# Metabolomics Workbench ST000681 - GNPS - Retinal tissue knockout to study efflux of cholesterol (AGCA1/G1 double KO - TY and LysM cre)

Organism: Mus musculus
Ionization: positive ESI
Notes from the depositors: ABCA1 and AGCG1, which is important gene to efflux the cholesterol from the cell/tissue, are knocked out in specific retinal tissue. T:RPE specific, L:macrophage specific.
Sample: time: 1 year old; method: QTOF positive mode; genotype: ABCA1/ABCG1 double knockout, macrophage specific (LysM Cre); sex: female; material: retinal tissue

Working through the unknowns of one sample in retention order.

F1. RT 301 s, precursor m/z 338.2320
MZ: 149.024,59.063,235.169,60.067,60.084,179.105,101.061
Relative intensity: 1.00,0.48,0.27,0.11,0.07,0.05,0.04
label: C8H5O3+,-,C15H23O2+,-,-,-,C5H9O2+
Call: Tentative composition C19H32NO4+. Class: Benzene and substituted derivatives. Confidence 0.78.

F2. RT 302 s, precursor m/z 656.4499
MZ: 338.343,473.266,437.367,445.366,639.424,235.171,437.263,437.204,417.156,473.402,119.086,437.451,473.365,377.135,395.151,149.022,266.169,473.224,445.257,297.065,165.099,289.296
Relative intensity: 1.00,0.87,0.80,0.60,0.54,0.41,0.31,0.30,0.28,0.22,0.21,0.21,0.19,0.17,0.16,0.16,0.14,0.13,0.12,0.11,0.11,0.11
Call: Fragments with one fitting formula: 119.086 C9H11+.

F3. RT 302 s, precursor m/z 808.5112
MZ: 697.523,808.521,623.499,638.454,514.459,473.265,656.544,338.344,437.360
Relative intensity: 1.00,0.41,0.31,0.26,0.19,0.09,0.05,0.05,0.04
label: -,C44H75NO10P+ precursor,-,-,-,C24H42O7P+,-,C22H44NO+,-
Call: A weak lead: PS 38:6, C44H74NO10P, [M+H]+. Confidence 0.58.

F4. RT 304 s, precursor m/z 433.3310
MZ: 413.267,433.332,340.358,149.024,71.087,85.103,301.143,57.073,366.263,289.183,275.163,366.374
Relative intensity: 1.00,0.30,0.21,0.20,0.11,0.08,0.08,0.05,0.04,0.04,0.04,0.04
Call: Ion formula C27H45O4+; adduct and structure open. This scan alone may not settle the call. Some main peaks are unassigned, so the spectrum may be mixed.

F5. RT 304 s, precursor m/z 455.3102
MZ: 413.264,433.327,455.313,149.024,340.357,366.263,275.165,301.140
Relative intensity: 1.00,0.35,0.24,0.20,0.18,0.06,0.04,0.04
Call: Tentative composition C27H44NaO4+. This ion alone may not settle the call.

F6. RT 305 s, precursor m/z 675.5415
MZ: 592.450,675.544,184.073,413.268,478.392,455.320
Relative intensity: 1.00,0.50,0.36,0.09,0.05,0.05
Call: Tentative composition C37H76N2O6P+. Some main peaks are unassigned, so the spectrum may be mixed.

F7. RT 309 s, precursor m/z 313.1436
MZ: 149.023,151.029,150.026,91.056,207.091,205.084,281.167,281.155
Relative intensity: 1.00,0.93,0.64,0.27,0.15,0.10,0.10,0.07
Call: Likely Benzyl butyl phthalate, CCCCOC(=O)c1ccccc1C(=O)OCc1ccccc1 or a close isomer (C19H20O4, [M+H]+). Some main peaks are unassigned, so the spectrum may be mixed.

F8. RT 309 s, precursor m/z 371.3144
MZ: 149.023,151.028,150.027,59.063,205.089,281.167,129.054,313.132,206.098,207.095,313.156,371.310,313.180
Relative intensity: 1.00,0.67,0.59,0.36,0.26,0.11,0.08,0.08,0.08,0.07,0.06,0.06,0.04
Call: Tentative composition C22H43O4+. This spectrum alone may not be enough to confirm it. Some main peaks are unassigned, so the spectrum may be mixed.

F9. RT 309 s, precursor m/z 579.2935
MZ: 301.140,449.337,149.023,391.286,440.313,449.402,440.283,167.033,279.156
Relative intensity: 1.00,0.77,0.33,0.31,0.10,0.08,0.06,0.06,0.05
label: C16H22NaO4+,-,C8H5O3+,C24H39O4+,-,-,-,C8H7O4+,-
Call: Tentative composition C32H44NaO8+. This scan alone may not settle the call. Confidence 0.83.

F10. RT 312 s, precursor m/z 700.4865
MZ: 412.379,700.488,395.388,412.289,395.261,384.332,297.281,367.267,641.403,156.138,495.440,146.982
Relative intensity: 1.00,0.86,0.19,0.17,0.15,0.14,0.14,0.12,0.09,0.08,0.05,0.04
label: C25H50NO3+,C36H72NNaO8P+ precursor,C26H51O2+,-,-,-,C19H37O2+,-,-,-,-,C2H5NaO4P+
Call: Probably PC 28:0, C36H72NO8P, as [M+Na]+. This ion alone may not settle the call. Confidence 0.89.

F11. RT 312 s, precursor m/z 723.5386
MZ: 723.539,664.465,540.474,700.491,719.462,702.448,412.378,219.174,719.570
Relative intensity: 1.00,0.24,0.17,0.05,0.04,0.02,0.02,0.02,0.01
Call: Ion formula C39H77N2NaO6P+; adduct and structure open. This scan alone may not settle the call.

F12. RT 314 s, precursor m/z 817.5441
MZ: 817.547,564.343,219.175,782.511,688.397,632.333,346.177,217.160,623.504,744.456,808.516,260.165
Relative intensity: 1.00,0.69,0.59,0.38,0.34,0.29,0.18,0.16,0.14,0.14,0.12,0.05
label: C48H73N4O7+ precursor,C33H46N3O5+,C15H23O+,C48H68N3O6+ loss of H2O + NH3,C40H54N3O7+,C36H46N3O7+,C18H24N3O4+,C15H21O+,-,C44H62N3O7+ loss of C4H11N,-,C16H22NO2+
Call: Likely formula C48H69N3O7 ([M+NH4]+, ion C48H73N4O7+). Class: Benzene and substituted derivatives. Confidence 0.74.
Candidates for C48H69N3O7 [M+NH4]+, with the chance of each: CC(C)(C)c1cc(Cn2c(=O)n(Cc3cc(C(C)(C)C)c(O)c(C(C)(C)C)c3)c(=O)n(C(O)c3cc(C(C)(C)C)c(O)c(C(C)(C)C)c3)c2=O)cc(C(C)(C)C)c1O (in silico) 12%; CC(C)(C)c1cc(Cn2c(=O)n(Cc3cc(C(C)(C)C)c(O)c(C(C)(C)C)c3)c(=O)n(Cc3cc(C(C)(C)C)c(O)c(C(C)(C)CO)c3)c2=O)cc(C(C)(C)C)c1O (in silico) 4%; something else 84%

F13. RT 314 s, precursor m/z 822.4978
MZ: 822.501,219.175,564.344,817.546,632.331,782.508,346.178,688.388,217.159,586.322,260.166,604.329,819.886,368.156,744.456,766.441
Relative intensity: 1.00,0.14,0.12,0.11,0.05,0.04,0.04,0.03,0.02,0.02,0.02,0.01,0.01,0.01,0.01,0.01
label: C48H69N3NaO7+ precursor,C15H23O+,-,-,-,-,-,-,C15H21O+,-,C16H22NO2+,-,-,-,C42H63N3NaO7+ loss of C6H6,C44H61N3NaO7+ loss of C4H8
Call: Tentative composition C48H69N3NaO7+. Confidence 0.61.
Candidates for C48H69N3O7 [M+Na]+, with the chance of each: CC(C)(C)c1cc(Cn2c(=O)n(Cc3cc(C(C)(C)C)c(O)c(C(C)(C)C)c3)c(=O)n(C(O)c3cc(C(C)(C)C)c(O)c(C(C)(C)C)c3)c2=O)cc(C(C)(C)C)c1O (in silico) 5%; CC(C)(C)c1cc(Cn2c(=O)n(Cc3cc(C(C)(C)C)c(O)c(C(C)(C)C)c3)c(=O)n(Cc3cc(C(C)(C)C)c(O)c(C(C)(C)CO)c3)c2=O)cc(C(C)(C)C)c1O (in silico) 5%; CC(C)(C)c1cc(Cn2c(=O)n(Cc3cc(C(C)(C)C)c(O)c(C(C)(C)C)c3)c(=O)n(Cc3cc(C(C)(C)C)c(O)c(C(C)(C)C)c3O)c2=O)cc(C(C)(C)C)c1O (in silico) 3%; something else 87%

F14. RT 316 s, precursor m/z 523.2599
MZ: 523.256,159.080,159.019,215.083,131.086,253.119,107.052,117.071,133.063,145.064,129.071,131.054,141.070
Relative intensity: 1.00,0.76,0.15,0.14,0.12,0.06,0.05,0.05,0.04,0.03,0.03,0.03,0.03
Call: Fragments with one fitting formula: 131.086 C10H11+, 117.071 C9H9+.

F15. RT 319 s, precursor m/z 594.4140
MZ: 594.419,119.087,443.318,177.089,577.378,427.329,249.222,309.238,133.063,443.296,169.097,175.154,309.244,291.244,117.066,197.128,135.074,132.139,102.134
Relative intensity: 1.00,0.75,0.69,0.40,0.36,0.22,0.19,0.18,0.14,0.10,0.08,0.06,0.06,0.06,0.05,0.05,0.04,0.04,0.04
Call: Fragments with one fitting formula: 132.139 C7H18NO+, 119.087 C9H11+, 117.066 C4H9N2O2+.

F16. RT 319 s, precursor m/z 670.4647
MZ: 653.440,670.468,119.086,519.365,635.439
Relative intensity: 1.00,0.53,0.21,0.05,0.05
label: C40H61O7+ loss of NH3,C40H64NO7+ precursor,C9H11+,-,-
Call: Likely formula C40H60O7 ([M+NH4]+, ion C40H64NO7+). Confidence 0.78.
Candidates for C40H60O7 [M+NH4]+, with the chance of each: CCCCCCCCCCCCCCCCCC(=O)OCC(O)C1OC(c2ccc(C)cc2)OC2COC(c3ccc(C)cc3)OC21 30%; CCCCCCCCCCCCCCCCCC(=O)OCC(O)C1OC(c2ccc(C)c(C)c2)OC2COC(c3ccccc3)OC21 (in silico) 3%; CCCCCCCCCCCCCCCC(=O)OCC(O)C1OC(c2ccc(CC)cc2)OC2COC(c3ccc(CC)cc3)OC21 (in silico) 3%; something else 64%

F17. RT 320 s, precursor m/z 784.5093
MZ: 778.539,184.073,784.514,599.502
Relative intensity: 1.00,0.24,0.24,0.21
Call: Ion formula C42H75NO10P+; adduct and structure open. Some main peaks are unassigned, so the spectrum may be mixed.

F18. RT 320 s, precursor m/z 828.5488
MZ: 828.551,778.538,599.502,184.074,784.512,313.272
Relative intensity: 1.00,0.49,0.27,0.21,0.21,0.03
label: C48H79NO8P+ precursor,C44H77NO8P+ loss of C4H2,C39H67O4+,C5H15NO4P+,-,-
Call: Tentative composition C48H79NO8P+. Confidence 0.65.

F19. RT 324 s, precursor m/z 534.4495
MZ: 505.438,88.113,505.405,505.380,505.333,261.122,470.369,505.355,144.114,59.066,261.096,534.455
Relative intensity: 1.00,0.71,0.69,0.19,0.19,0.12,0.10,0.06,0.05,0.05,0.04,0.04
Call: Ion formula C33H60NO4+; adduct and structure open. This scan alone may not settle the call. Some main peaks are unassigned, so the spectrum may be mixed.

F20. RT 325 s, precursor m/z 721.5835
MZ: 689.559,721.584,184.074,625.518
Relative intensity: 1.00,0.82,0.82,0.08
label: C38H78N2O6P+ loss of CH4O,C39H82N2O7P+ precursor,C5H15NO4P+,-
Call: Tentative composition C39H82N2O7P+. Confidence 0.71.

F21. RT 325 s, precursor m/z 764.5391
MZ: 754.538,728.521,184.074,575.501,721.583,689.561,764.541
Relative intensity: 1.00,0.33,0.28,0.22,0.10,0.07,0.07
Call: Tentative composition C40H79NO10P+. Some main peaks are unassigned, so the spectrum may be mixed.

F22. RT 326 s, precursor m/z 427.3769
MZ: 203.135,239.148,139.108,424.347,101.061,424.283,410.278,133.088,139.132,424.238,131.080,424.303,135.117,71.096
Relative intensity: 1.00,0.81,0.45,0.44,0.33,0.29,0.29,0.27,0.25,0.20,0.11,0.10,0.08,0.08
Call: Tentative composition C26H51O4+. This scan alone may not settle the call. Some main peaks are unassigned, so the spectrum may be mixed.
